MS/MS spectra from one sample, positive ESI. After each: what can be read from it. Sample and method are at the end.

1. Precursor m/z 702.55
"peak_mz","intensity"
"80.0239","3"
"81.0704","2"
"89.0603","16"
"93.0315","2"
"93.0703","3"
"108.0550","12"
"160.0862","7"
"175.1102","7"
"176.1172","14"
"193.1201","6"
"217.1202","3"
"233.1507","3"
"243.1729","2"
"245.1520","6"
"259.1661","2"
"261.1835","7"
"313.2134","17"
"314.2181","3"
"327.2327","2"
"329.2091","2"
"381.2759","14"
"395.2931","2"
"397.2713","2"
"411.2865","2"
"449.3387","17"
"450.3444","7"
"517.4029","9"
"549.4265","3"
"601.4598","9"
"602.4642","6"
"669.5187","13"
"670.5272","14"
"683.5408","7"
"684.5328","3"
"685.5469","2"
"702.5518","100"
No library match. No formula scored well. Small ions: 93.0703 C7H9+, 89.0603 C4H9O2+, 81.0704 C6H9+. Possible markers: 89.0603 (polyethylene glycol unit). Elutes at 520 s.

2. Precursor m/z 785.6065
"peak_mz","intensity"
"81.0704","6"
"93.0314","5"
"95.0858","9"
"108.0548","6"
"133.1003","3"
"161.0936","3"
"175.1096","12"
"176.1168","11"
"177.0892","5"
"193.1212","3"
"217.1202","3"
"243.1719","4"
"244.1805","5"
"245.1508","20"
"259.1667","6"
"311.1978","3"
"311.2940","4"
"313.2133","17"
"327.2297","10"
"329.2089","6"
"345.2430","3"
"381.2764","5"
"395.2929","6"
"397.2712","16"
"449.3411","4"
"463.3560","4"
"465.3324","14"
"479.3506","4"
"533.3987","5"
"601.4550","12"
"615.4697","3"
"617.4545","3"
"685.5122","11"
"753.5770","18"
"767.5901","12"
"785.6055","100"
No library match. No formula scored well. Small ions: 95.0858 C7H11+. Elutes at 520 s.

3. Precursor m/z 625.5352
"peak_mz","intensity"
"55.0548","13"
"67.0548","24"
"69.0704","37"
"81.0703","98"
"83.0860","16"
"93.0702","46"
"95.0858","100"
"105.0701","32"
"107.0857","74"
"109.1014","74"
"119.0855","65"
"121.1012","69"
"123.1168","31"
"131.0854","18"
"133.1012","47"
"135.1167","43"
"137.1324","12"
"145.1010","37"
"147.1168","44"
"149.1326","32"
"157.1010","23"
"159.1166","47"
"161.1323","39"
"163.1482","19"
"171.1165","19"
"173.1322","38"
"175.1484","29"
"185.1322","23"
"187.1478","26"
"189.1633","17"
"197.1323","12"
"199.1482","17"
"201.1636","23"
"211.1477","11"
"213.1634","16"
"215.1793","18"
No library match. No formula scored well. Small ions: 173.1322 C13H17+, 171.1165 C13H15+, 163.1482 C12H19+, 161.1323 C12H17+, 159.1166 C12H15+, 157.1010 C12H13+, 149.1326 C11H17+, 147.1168 C11H15+, 145.1010 C11H13+, 137.1324 C10H17+, 133.1012 C10H13+, 131.0854 C10H11+, 123.1168 C9H15+, 119.0855 C9H11+, 109.1014 C8H13+, 107.0857 C8H11+, 105.0701 C8H9+, 95.0858 C7H11+, 93.0702 C7H9+, 83.0860 C6H11+, 81.0703 C6H9+. Elutes at 520 s.

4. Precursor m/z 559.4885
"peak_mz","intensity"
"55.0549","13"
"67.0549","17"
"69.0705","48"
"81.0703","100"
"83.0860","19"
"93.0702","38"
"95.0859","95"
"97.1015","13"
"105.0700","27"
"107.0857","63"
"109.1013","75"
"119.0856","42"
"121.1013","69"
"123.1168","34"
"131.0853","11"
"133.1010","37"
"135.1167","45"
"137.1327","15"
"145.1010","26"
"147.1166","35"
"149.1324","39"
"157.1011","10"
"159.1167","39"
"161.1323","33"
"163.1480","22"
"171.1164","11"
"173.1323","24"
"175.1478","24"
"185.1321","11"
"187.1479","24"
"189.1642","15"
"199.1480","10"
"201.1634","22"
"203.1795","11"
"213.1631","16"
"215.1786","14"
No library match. No formula scored well. Small ions: 173.1323 C13H17+, 163.1480 C12H19+, 161.1323 C12H17+, 159.1167 C12H15+, 157.1011 C12H13+, 149.1324 C11H17+, 147.1166 C11H15+, 145.1010 C11H13+, 137.1327 C10H17+, 133.1010 C10H13+, 131.0853 C10H11+, 123.1168 C9H15+, 119.0856 C9H11+, 109.1013 C8H13+, 107.0857 C8H11+, 105.0700 C8H9+, 97.1015 C7H13+, 95.0859 C7H11+, 93.0702 C7H9+, 83.0860 C6H11+, 81.0703 C6H9+. Elutes at 521 s.

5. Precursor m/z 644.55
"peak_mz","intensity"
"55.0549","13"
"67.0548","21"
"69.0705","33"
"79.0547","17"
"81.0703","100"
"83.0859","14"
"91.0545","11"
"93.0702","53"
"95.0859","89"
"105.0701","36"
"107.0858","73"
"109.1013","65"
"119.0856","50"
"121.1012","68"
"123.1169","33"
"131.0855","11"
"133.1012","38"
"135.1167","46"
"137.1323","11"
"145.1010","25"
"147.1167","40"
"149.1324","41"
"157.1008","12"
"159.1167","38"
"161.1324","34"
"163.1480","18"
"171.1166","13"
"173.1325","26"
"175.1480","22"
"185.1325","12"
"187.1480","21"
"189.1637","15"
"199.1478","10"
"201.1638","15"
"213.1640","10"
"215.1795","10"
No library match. No formula scored well. Small ions: 173.1325 C13H17+, 171.1166 C13H15+, 163.1480 C12H19+, 161.1324 C12H17+, 159.1167 C12H15+, 149.1324 C11H17+, 147.1167 C11H15+, 145.1010 C11H13+, 137.1323 C10H17+, 133.1012 C10H13+, 131.0855 C10H11+, 123.1169 C9H15+, 119.0856 C9H11+, 109.1013 C8H13+, 107.0858 C8H11+, 105.0701 C8H9+, 95.0859 C7H11+, 93.0702 C7H9+, 91.0545 C7H7+, 83.0859 C6H11+, 81.0703 C6H9+, 79.0547 C6H7+. Elutes at 521 s.

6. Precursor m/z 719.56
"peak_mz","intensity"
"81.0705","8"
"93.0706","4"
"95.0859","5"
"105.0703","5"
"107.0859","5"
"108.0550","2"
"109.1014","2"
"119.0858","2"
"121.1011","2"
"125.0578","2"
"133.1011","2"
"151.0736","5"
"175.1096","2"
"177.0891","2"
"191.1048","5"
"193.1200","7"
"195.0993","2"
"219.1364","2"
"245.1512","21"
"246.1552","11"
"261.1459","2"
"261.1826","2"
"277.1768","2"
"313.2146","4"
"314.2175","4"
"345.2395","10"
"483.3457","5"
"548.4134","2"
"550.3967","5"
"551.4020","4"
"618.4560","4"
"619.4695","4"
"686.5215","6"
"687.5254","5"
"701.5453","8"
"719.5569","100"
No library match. No formula scored well. Small ions: 133.1011 C10H13+, 119.0858 C9H11+, 109.1014 C8H13+, 107.0859 C8H11+, 105.0703 C8H9+, 95.0859 C7H11+. Elutes at 521 s.

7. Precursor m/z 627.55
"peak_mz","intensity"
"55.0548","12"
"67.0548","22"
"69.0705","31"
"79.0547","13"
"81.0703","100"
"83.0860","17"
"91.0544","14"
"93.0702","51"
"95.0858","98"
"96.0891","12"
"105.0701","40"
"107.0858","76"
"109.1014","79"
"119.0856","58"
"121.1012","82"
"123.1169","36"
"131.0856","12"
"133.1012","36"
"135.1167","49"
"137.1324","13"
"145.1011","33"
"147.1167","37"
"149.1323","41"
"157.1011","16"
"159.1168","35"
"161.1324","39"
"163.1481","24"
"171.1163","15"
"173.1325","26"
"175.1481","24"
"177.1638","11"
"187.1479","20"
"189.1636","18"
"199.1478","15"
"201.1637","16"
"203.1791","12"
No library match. No formula scored well. Small ions: 173.1325 C13H17+, 163.1481 C12H19+, 161.1324 C12H17+, 159.1168 C12H15+, 157.1011 C12H13+, 149.1323 C11H17+, 147.1167 C11H15+, 145.1011 C11H13+, 137.1324 C10H17+, 133.1012 C10H13+, 131.0856 C10H11+, 123.1169 C9H15+, 119.0856 C9H11+, 109.1014 C8H13+, 107.0858 C8H11+, 105.0701 C8H9+, 95.0858 C7H11+, 93.0702 C7H9+, 91.0544 C7H7+, 83.0860 C6H11+, 81.0703 C6H9+, 79.0547 C6H7+. Elutes at 521 s.

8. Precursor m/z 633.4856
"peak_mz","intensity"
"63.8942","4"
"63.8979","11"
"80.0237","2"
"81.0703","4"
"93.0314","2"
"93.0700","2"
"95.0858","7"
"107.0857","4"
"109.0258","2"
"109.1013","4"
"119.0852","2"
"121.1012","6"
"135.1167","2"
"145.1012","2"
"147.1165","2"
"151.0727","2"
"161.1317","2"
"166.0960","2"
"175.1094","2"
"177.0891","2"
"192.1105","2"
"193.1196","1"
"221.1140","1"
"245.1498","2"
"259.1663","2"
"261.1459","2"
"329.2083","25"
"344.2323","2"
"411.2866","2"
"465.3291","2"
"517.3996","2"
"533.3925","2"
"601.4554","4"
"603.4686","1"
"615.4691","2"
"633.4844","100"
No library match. No formula scored well. Small ions: 145.1012 C11H13+, 119.0852 C9H11+, 109.1013 C8H13+, 107.0857 C8H11+, 95.0858 C7H11+, 93.0700 C7H9+, 81.0703 C6H9+. Elutes at 522 s.

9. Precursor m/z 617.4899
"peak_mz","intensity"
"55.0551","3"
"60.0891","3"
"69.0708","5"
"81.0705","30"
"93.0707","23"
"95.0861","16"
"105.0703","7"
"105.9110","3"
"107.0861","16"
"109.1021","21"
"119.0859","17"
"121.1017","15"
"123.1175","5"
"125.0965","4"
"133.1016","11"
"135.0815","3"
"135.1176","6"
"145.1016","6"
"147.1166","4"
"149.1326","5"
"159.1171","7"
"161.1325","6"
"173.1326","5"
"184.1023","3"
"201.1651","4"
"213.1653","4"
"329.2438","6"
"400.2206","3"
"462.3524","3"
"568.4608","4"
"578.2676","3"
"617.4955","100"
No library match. No formula scored well. Small ions: 173.1326 C13H17+, 161.1325 C12H17+, 159.1171 C12H15+, 149.1326 C11H17+, 147.1166 C11H15+, 145.1016 C11H13+, 133.1016 C10H13+, 125.0965 C8H13O+, 119.0859 C9H11+, 107.0861 C8H11+, 105.0703 C8H9+, 95.0861 C7H11+. Elutes at 522 s.

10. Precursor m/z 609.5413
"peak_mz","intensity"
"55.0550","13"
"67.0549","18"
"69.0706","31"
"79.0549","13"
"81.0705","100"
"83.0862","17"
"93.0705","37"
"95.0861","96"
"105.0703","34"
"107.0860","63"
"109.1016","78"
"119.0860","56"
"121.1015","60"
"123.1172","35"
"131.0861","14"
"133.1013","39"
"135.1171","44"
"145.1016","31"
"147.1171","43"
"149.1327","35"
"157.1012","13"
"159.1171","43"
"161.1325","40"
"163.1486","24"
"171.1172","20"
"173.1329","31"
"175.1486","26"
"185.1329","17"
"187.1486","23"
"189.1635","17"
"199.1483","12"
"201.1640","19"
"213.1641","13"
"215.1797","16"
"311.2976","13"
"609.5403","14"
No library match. No formula scored well. Small ions: 173.1329 C13H17+, 171.1172 C13H15+, 163.1486 C12H19+, 161.1325 C12H17+, 159.1171 C12H15+, 157.1012 C12H13+, 149.1327 C11H17+, 147.1171 C11H15+, 145.1016 C11H13+, 133.1013 C10H13+, 131.0861 C10H11+, 123.1172 C9H15+, 119.0860 C9H11+, 109.1016 C8H13+, 107.0860 C8H11+, 105.0703 C8H9+. Elutes at 523 s.

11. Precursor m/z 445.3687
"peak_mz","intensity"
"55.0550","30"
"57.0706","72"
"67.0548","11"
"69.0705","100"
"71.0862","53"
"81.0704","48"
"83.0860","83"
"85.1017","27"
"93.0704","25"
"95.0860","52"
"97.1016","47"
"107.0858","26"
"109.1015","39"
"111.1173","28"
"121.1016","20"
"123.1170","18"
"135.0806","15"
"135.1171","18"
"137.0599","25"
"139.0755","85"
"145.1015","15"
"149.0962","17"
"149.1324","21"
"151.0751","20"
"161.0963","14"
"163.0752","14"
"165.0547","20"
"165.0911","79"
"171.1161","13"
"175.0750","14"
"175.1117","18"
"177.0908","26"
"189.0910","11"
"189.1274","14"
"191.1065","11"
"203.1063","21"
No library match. No formula scored well. Small ions: 165.0911 C10H13O2+, 149.1324 C11H17+, 149.0962 C10H13O+, 145.1015 C11H13+, 139.0755 C8H11O2+, 137.0599 C8H9O2+, 135.0806 C9H11O+, 123.1170 C9H15+, 111.1173 C8H15+, 109.1015 C8H13+, 107.0858 C8H11+, 97.1016 C7H13+, 95.0860 C7H11+, 93.0704 C7H9+, 85.1017 C6H13+, 83.0860 C6H11+, 81.0704 C6H9+. Elutes at 523 s.

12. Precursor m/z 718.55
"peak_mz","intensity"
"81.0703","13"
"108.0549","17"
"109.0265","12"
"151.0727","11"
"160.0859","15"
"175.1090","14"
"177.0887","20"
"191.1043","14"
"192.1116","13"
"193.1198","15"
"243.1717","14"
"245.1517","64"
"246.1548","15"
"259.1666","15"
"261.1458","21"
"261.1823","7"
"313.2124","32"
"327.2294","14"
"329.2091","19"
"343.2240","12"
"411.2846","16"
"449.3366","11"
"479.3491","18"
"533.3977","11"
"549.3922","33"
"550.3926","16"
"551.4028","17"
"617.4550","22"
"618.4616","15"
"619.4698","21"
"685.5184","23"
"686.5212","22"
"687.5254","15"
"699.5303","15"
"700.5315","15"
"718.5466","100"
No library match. No formula scored well. Small ions: 81.0703 C6H9+. Elutes at 523 s.

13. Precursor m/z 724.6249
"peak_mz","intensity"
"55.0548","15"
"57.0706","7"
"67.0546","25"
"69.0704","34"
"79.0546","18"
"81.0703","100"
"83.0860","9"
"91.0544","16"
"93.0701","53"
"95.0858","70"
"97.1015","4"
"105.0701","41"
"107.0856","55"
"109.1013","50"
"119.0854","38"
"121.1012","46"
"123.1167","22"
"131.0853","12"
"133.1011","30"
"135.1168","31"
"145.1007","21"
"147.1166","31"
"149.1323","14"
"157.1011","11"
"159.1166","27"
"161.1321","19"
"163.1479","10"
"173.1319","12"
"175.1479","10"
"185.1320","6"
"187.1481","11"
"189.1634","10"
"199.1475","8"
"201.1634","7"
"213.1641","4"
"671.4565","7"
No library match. No formula scored well. Small ions: 163.1479 C12H19+, 159.1166 C12H15+, 157.1011 C12H13+, 149.1323 C11H17+, 147.1166 C11H15+, 133.1011 C10H13+, 131.0853 C10H11+, 123.1167 C9H15+, 119.0854 C9H11+, 109.1013 C8H13+, 107.0856 C8H11+, 105.0701 C8H9+, 95.0858 C7H11+, 93.0701 C7H9+, 91.0544 C7H7+, 83.0860 C6H11+, 81.0703 C6H9+, 79.0546 C6H7+, 69.0704 C5H9+, 67.0546 C5H7+. Possible markers: 91.0544 (benzyl or tropylium). Elutes at 523 s.

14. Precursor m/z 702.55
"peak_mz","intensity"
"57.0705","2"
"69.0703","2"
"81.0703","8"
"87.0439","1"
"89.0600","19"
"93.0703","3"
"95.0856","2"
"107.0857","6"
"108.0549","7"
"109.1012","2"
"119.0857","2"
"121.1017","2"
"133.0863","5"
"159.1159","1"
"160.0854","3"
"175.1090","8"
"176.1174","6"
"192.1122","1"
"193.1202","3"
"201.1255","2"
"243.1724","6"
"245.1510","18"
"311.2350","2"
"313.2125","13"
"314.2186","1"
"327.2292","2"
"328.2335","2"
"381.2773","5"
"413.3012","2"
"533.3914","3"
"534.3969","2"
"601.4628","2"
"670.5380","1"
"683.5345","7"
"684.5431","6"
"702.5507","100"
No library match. No formula scored well. Small ions: 133.0863 C6H13O3+, 119.0857 C9H11+, 109.1012 C8H13+, 107.0857 C8H11+, 95.0856 C7H11+, 93.0703 C7H9+, 89.0600 C4H9O2+, 87.0439 C4H7O2+, 81.0703 C6H9+, 69.0703 C5H9+. Possible markers: 133.0863 (polyethylene glycol unit), 89.0600 (polyethylene glycol unit). Elutes at 524 s.

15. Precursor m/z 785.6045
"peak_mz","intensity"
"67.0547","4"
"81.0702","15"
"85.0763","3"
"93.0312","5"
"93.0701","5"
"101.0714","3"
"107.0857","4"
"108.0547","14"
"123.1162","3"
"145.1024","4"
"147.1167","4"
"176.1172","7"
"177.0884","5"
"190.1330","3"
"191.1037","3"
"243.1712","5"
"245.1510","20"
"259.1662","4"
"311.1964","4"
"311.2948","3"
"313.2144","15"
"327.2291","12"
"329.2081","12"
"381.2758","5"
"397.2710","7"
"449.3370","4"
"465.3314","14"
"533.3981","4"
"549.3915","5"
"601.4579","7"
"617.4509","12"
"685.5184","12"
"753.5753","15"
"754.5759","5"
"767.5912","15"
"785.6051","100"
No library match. No formula scored well. Small ions: 147.1167 C11H15+, 107.0857 C8H11+, 101.0714 C4H9N2O+, 93.0701 C7H9+, 85.0763 C4H9N2+, 81.0702 C6H9+, 67.0547 C5H7+. Elutes at 524 s.

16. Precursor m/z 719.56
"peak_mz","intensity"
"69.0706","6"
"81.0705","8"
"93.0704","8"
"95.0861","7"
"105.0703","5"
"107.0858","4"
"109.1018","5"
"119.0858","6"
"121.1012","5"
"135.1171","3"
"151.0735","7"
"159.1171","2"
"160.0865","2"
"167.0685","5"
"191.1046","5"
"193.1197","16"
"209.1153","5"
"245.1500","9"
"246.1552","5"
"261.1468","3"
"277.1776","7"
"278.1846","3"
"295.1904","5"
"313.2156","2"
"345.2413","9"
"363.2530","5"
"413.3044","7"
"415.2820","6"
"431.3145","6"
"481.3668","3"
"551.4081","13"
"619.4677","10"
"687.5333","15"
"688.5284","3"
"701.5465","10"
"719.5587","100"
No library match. No formula scored well. Small ions: 159.1171 C12H15+, 119.0858 C9H11+, 107.0858 C8H11+, 105.0703 C8H9+, 95.0861 C7H11+, 93.0704 C7H9+. Elutes at 524 s.

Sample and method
Sample origin: Euphorbiaceae
Acquired on: Q-Exactive Plus
Preparation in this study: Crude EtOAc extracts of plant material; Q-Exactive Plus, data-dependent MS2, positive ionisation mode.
Setting: New Caledonia
Extract: ethyl acetate
Method: Q-Exactive Plus, ddMS2, positive mode
Material: plant crude extract
Title: New Caledonian Euphorbiaceae part1
Accession: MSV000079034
